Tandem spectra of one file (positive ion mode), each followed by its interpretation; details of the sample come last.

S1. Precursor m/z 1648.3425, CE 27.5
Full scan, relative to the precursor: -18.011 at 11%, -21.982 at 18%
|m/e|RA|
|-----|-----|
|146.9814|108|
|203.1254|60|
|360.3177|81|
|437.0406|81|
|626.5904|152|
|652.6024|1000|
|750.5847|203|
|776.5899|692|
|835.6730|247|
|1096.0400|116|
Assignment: Ion formula C94H186N4NaO12P2+; adduct and structure open. Another ion of the same compound would help confirm this. Some main peaks are unassigned, so the spectrum may be mixed. Observed at 904 s.

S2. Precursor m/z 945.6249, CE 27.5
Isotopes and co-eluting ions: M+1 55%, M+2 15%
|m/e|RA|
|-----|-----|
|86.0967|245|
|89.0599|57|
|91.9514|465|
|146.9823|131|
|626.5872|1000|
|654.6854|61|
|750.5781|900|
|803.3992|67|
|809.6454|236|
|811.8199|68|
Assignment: Low-mass fragments fit 89.0599 C4H9O2+, 86.0967 C5H12N+. Commonly read as 86.0967 (leucine or isoleucine immonium), though other structures fit. No confident formula. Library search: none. Observed at 911 s.

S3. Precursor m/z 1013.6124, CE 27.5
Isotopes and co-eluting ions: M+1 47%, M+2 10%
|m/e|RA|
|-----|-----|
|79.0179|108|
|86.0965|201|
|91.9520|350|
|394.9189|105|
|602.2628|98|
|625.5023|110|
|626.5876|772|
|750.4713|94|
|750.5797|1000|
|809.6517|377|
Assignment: Low-mass fragments fit 86.0965 C5H12N+, 79.0179 C5H3O+. Commonly read as 86.0965 (leucine or isoleucine immonium), though other structures fit. No confident formula. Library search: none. Observed at 911 s.

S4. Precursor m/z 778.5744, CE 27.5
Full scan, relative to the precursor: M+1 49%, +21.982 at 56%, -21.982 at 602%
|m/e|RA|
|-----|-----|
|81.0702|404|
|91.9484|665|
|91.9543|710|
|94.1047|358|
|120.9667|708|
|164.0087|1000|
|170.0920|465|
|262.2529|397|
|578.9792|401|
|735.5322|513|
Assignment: Ion formula probably C43H82NNaO7P+. Another ion of the same compound would help confirm this. Some main peaks are unassigned, so the spectrum may be mixed. Observed at 911 s.

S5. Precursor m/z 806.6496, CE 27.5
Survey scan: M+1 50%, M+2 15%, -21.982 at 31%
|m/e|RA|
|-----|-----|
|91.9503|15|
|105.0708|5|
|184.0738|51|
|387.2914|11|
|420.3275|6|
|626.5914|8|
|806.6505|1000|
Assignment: Losses from the precursor: C6H12O6 to 626.5914. Low-mass fragments fit 105.0708 C8H9+. No confident formula. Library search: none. Observed at 926 s.

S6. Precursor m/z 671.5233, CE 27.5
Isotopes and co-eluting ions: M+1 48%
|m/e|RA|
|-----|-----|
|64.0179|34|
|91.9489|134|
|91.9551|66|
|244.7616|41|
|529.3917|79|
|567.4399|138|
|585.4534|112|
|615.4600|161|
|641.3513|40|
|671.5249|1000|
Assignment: Losses from the precursor: C4H8 to 615.4600. Low-mass fragments fit 64.0179 C4H2N+. No confident formula. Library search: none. Observed at 926 s.

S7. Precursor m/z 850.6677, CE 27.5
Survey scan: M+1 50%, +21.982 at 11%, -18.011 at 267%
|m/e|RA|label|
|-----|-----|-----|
|86.0967|65|C5H12N+|
|91.9518|119||
|146.9828|31||
|184.0739|1000|C5H15NO4P+|
|187.1740|35||
|667.6234|55||
Assignment: Likely the lipid PC O-42:5 (C50H92NO7P, [M+H]+). Estimated probability 0.86. Observed at 926 s.

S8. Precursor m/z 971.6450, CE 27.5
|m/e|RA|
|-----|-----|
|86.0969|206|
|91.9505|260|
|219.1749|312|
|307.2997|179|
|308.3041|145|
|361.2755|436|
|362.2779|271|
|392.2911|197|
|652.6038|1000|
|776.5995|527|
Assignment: Low-mass fragments fit 86.0969 C5H12N+. Commonly read as 86.0969 (leucine or isoleucine immonium), though other structures fit. No confident formula. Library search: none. The spectrum may be mixed. Observed at 928 s.

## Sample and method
Organism or sample type: Mus musculus
Instrument: Thermo Q Exactive Orbitrap
Study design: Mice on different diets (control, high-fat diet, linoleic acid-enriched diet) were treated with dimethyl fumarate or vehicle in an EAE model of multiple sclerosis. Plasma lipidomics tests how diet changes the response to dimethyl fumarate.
Sample metadata: treatment: dimethyl fumarate; medium: control diet; material: blood plasma; chromatography: Reversed phase; Thermo Acclaim C30 (150 x 2.1mm,3um); diet: ctrl
Project: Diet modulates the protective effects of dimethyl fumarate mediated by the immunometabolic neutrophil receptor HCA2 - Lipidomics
